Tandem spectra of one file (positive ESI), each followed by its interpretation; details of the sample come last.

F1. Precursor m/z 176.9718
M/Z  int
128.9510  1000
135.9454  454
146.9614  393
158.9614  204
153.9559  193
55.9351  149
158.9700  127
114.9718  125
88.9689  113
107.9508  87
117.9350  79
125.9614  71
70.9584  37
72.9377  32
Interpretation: Reads as inorganic or metal-containing ion. (p = 0.80). Elutes at 22.8 min.

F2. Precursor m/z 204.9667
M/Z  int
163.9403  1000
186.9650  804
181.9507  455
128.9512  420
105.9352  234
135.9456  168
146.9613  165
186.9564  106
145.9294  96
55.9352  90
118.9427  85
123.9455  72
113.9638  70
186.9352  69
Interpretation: Reads as inorganic or metal-containing ion. (p = 0.80). Elutes at 22.8 min.

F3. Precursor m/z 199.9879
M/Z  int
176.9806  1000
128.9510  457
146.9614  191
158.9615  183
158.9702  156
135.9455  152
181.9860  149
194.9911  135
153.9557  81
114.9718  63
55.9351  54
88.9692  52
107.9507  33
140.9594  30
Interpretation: Reads as inorganic or metal-containing ion. (p = 0.80). Elutes at 22.8 min.

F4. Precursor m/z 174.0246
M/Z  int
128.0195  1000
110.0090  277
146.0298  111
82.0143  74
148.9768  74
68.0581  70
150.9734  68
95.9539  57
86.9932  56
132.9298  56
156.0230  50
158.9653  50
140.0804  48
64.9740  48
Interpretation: Losses from the precursor: CO to 146.0298, CH2O2 to 128.0195, CH2O2 + H2O to 110.0090. No formula scored well. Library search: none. Elutes at 22.8 min.

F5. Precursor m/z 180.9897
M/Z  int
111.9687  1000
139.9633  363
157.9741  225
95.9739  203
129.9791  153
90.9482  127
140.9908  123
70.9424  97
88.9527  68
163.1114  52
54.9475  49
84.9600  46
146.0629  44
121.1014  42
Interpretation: Reads as inorganic or metal-containing ion. (p = 0.80). Elutes at 22.8 min.

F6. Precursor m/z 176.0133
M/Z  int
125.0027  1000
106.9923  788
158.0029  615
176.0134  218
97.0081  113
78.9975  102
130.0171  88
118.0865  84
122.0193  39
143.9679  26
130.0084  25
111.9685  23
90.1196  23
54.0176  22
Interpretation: Losses from the precursor: H2O to 158.0029. No formula scored well. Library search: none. Elutes at 22.8 min.

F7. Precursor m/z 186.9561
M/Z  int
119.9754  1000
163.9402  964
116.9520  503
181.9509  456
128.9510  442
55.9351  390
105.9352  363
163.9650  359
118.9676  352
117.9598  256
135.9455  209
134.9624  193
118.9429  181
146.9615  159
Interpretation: Reads as inorganic or metal-containing ion. (p = 0.80). Elutes at 22.8 min.

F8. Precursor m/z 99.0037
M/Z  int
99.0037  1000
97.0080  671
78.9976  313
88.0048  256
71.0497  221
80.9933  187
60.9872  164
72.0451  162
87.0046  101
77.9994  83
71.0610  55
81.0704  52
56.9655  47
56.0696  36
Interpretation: Losses from the precursor: H2O to 80.9933, HF to 78.9976. No formula scored well. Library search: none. Elutes at 22.8 min.

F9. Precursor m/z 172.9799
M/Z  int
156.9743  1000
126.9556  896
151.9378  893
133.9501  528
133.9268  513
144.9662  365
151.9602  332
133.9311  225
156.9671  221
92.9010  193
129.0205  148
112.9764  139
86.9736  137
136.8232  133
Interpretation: Reads as inorganic or metal-containing ion. (p = 0.80). Elutes at 22.8 min.

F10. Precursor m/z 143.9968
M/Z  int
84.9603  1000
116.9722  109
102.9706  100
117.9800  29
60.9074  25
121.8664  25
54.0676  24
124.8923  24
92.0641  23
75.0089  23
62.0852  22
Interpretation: Reads as inorganic or metal-containing ion. (p = 0.80). Elutes at 22.8 min.

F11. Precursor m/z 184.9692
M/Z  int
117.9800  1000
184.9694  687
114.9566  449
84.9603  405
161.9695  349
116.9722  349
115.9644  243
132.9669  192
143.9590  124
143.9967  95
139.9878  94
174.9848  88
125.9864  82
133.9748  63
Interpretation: Reads as inorganic or metal-containing ion. (p = 0.80). Elutes at 22.8 min.

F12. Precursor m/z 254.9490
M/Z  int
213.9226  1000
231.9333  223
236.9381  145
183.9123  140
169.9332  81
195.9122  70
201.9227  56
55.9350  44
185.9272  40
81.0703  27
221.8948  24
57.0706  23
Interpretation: Reads as inorganic or metal-containing ion. (p = 0.80). Elutes at 22.8 min.

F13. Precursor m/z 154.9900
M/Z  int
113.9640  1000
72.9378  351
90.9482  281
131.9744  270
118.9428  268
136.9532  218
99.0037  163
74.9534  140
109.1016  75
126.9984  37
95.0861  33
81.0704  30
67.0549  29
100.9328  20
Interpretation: Reads as inorganic or metal-containing ion. (p = 0.80). Elutes at 22.8 min.

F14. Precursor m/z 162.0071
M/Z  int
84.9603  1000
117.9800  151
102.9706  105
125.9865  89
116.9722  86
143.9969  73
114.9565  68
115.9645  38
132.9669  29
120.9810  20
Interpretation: Reads as inorganic or metal-containing ion. (p = 0.80). Elutes at 22.9 min.

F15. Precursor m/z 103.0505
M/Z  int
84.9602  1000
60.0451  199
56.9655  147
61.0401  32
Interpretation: Ion formula probably C3H7N2O2+. Another ion of the same compound would help confirm this. Much of the strong signal is not assigned to this ion. Elutes at 22.9 min.

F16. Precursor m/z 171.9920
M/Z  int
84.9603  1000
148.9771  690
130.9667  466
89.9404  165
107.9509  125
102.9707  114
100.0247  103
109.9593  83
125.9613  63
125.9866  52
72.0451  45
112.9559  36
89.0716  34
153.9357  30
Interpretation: Reads as inorganic or metal-containing ion. (p = 0.80). Elutes at 22.9 min.

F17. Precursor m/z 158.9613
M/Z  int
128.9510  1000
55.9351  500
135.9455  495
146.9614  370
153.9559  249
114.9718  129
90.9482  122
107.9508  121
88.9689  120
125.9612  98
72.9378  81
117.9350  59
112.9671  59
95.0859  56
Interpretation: Reads as inorganic or metal-containing ion. (p = 0.80). Elutes at 22.9 min.

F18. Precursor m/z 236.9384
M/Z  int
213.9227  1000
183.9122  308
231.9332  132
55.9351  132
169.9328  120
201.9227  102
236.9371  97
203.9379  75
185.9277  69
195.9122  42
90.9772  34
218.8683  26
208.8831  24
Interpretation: Reads as inorganic or metal-containing ion. (p = 0.80). Elutes at 22.9 min.

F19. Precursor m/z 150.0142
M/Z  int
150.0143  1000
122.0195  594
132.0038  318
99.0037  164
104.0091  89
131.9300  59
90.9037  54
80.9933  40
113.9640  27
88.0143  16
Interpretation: Losses from the precursor: H2O to 132.0038, CO to 122.0195, CH2O2 to 104.0091. No formula scored well. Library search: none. Elutes at 22.9 min.

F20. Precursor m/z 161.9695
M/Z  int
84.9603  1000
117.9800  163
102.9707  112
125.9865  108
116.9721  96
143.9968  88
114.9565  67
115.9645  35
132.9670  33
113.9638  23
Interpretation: Reads as inorganic or metal-containing ion. (p = 0.80). Elutes at 22.9 min.

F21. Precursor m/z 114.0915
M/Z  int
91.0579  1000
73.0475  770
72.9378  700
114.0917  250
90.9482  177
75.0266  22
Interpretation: Ion formula probably C6H12NO+. The call may need more than this one scan. Much of the strong signal is not assigned to this ion. Elutes at 22.9 min.

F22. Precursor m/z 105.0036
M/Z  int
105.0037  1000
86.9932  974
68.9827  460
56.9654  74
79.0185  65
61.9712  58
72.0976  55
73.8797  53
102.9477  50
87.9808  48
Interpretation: Likely magnesium adduct ion: MgCH5O4+. A better scan would help confirm this. (p = 0.90). Elutes at 23.0 min.

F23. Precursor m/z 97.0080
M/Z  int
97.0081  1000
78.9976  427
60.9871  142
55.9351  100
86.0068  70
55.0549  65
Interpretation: Losses from the precursor: H2O to 78.9976, 2 H2O to 60.9871. No formula scored well. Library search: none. Elutes at 23.0 min.

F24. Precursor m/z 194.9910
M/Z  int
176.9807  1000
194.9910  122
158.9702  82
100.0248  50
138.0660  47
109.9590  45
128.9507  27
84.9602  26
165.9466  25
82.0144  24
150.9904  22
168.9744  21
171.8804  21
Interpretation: Reads as inorganic or metal-containing ion. (p = 0.80). Elutes at 23.0 min.

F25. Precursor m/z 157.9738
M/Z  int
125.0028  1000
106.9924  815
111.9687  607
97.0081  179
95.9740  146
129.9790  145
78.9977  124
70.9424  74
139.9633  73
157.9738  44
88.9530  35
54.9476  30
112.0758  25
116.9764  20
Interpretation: Losses from the precursor: CO to 129.9790, CH2O2 to 111.9687. No formula scored well. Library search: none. Elutes at 23.0 min.

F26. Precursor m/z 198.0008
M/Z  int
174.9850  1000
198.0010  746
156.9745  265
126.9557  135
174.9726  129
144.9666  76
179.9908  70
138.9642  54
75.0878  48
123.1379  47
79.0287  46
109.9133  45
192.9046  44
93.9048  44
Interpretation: Reads as inorganic or metal-containing ion. (p = 0.80). Elutes at 23.0 min.

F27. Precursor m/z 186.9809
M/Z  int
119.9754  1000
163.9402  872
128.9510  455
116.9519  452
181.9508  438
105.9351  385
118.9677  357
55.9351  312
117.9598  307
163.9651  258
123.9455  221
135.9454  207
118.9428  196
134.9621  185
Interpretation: Reads as inorganic or metal-containing ion. (p = 0.80). Elutes at 23.1 min.

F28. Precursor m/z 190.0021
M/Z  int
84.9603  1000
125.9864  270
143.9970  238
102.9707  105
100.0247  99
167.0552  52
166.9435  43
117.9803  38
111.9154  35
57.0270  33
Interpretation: Reads as inorganic or metal-containing ion. (p = 0.80). Elutes at 23.1 min.

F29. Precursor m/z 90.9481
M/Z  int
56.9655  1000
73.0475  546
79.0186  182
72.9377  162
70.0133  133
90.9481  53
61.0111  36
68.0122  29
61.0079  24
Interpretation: Losses from the precursor: H2O to 72.9377. No formula scored well. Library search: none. Elutes at 23.1 min.

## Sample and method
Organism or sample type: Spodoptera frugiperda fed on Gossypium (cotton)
Acquired on: Q Exactive
Preparation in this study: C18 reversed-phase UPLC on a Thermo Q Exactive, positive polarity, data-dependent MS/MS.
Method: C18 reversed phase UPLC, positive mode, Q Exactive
Material: larval faeces
Study: Massive Cotton pos gutcontent faeces
MassIVE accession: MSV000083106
